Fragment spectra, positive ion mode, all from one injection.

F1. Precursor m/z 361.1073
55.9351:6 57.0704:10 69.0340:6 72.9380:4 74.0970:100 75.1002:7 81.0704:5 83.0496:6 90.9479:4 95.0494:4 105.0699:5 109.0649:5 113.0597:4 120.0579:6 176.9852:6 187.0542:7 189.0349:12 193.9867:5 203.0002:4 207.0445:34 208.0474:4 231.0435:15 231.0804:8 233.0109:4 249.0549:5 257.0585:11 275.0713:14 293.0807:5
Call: By mass alone: 83.0496 C5H7O+, 74.0970 C4H12N+, 57.0704 C4H9+. RT 60 s.

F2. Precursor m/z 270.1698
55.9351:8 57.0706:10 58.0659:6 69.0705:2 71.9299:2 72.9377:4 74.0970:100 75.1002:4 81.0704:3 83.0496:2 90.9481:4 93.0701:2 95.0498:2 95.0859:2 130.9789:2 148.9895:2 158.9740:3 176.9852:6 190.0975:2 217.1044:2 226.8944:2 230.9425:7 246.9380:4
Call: Tentative composition C14H24NO4+. This ion alone may not settle the call. Confidence 0.88. RT 62 s.

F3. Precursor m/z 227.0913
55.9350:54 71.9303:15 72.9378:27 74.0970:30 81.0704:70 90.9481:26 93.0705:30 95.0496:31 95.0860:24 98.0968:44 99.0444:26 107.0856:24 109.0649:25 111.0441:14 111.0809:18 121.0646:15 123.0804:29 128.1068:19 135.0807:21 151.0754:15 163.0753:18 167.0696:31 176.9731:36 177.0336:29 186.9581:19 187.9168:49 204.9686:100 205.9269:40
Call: Fragments: 95.0496 C6H7O+, 81.0704 C6H9+. C11H15O5+; most likely C11H14O5 as [M+H]+. No structure assigned. RT 62 s.

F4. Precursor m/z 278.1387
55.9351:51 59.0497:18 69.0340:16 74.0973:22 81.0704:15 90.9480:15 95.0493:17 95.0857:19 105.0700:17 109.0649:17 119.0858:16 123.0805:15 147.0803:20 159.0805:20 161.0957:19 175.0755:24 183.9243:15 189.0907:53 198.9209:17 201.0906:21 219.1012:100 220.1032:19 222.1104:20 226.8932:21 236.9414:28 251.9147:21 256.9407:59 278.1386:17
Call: Assigned ions: 219.1012 C13H15O3+, 189.0907 C12H13O2+. Tentative composition C15H20NO4+. Confidence 0.88. RT 62 s.

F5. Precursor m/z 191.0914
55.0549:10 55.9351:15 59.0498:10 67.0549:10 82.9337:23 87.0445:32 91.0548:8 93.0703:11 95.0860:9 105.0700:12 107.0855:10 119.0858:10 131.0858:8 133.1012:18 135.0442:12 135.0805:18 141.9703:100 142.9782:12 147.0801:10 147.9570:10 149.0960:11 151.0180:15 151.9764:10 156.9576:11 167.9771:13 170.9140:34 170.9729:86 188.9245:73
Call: Tentative composition C8H15O5+. This spectrum alone may not be enough to confirm it. Some main peaks are unassigned, so the spectrum may be mixed. RT 59 s.

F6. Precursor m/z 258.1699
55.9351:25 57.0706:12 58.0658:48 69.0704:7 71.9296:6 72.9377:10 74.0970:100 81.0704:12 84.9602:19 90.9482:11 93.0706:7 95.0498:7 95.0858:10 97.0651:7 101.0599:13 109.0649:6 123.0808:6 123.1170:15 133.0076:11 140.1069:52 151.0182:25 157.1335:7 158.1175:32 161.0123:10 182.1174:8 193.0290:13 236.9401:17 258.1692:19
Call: Fragment formulas: 140.1069 C8H14NO+, 74.0970 C4H12N+, 58.0658 C3H8N+. Tentative composition C13H24NO4+. Confidence 0.84. RT 63 s.

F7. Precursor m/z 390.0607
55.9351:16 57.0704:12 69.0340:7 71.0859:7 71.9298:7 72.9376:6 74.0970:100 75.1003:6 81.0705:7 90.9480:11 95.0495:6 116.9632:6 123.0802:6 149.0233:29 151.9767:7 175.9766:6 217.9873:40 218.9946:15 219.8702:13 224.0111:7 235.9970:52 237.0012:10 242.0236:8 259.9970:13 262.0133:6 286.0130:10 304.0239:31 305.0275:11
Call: By mass alone: 149.0233 C8H5O3+, 74.0970 C4H12N+, 57.0704 C4H9+. Possible markers: 149.0233 (phthalate). RT 60 s.

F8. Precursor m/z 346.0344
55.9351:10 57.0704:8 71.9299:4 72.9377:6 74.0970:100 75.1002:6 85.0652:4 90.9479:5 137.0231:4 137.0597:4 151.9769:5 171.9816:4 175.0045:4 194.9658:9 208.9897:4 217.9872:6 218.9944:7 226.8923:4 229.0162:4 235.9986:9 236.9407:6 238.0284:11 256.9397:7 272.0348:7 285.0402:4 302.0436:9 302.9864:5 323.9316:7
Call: By mass alone: 74.0970 C4H12N+, 57.0704 C4H9+. RT 59 s.

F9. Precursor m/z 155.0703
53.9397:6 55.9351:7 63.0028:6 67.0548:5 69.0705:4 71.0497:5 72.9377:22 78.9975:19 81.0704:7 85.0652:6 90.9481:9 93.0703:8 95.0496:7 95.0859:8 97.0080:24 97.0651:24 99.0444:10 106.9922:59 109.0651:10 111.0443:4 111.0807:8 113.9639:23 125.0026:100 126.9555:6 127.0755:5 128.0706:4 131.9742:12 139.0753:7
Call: Tentative composition C8H11O3+. This spectrum alone may not be enough to confirm it. Some main peaks are unassigned, so the spectrum may be mixed. RT 59 s.

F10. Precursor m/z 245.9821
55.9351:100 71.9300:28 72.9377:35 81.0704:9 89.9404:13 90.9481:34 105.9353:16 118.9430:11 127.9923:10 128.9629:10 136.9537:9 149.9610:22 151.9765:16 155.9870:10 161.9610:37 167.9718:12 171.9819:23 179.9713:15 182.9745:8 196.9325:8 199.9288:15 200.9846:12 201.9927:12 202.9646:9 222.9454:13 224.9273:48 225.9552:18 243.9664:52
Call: Reads as inorganic or metal-containing ion. Confidence 0.80. RT 58 s.

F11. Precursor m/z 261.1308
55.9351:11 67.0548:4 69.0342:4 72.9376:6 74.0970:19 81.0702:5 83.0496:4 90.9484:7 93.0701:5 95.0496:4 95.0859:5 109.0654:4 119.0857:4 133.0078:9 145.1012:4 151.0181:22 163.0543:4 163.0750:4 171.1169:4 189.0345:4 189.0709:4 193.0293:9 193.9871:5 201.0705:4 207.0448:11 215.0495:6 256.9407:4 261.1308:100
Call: Tentative composition C10H22NaO6+. This ion alone may not settle the call. RT 59 s.

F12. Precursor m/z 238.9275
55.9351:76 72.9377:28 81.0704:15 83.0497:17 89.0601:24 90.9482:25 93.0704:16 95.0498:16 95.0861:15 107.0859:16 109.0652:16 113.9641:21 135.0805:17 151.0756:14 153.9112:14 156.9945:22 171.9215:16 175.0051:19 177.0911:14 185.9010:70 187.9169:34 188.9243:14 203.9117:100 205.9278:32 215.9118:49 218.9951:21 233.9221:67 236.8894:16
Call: Reads as inorganic or metal-containing ion. Confidence 0.80. RT 61 s.

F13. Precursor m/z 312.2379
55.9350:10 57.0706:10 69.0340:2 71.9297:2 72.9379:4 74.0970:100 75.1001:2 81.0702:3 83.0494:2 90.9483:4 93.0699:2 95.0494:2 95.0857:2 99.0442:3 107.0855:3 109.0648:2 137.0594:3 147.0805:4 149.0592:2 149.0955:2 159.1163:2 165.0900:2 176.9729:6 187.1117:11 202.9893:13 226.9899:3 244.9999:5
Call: Tentative composition C14H34NO6+. This spectrum alone may not be enough to confirm it. Confidence 0.67. RT 61 s.

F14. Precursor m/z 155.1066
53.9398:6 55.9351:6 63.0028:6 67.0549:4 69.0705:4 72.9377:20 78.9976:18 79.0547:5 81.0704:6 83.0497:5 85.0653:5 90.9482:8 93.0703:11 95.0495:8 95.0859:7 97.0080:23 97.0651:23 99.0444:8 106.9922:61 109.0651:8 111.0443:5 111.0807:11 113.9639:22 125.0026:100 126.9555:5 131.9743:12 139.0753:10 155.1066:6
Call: Peaks explained: 139.0753 C8H11O2+, 111.0807 C7H11O+, 99.0444 C5H7O2+, 97.0651 C6H9O+, 95.0495 C6H7O+, 93.0703 C7H9+. C9H15O2+; most likely C9H14O2 as [M+H]+. No structure assigned. Some main peaks are unassigned, so the spectrum may be mixed. RT 63 s.

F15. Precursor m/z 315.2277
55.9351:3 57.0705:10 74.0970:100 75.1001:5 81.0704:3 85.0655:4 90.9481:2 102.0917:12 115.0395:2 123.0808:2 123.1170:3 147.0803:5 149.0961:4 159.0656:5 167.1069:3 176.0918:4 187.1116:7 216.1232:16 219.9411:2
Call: Fragment formulas: 216.1232 C10H18NO4+, 187.1116 C13H15O+, 159.0656 C7H11O4+, 102.0917 C5H12NO+, 74.0970 C4H12N+, 57.0705 C4H9+. Tentative composition C16H31N2O4+. Confidence 0.63. RT 62 s.

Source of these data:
Source given for the study: environmental samples
MS platform: Q Exactive HF
Preparation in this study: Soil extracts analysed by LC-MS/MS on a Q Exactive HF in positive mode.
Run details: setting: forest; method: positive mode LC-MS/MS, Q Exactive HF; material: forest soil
Data set: Tuebingen Forest Soil Meta-Metabolome
Tags: Soil, Meta-Metabolome
Repository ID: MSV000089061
